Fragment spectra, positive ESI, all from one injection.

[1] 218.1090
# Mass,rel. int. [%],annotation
218.1089,100,C12H13FN3+ (precursor)
203.0854,27,C11H10FN3+•
202.0782,2,C11H9FN3+ (CH4 lost)
138.0553,3,
Annotation: Ion C12H13FN3+, likely [M+H]+ of C12H12FN3; structure open. (p = 0.90). tR 7.5 min.

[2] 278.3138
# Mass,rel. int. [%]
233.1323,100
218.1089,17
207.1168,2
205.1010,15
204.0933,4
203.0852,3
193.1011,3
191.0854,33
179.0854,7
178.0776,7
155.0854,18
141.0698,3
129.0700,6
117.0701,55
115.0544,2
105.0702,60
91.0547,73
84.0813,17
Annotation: Unassigned. tR 7.5 min.

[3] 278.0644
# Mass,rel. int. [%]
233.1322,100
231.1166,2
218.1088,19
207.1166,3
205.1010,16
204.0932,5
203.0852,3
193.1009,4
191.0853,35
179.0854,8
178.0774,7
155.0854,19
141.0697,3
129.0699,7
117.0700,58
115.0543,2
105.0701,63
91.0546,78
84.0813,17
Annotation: Low-mass fragments fit 117.0700 C9H9+, 105.0701 C8H9+, 91.0546 C7H7+, 84.0813 C5H10N+. tR 7.4 min.

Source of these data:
Mass spectrometer: Q Exactive
Sample: run type: pooled QC
Data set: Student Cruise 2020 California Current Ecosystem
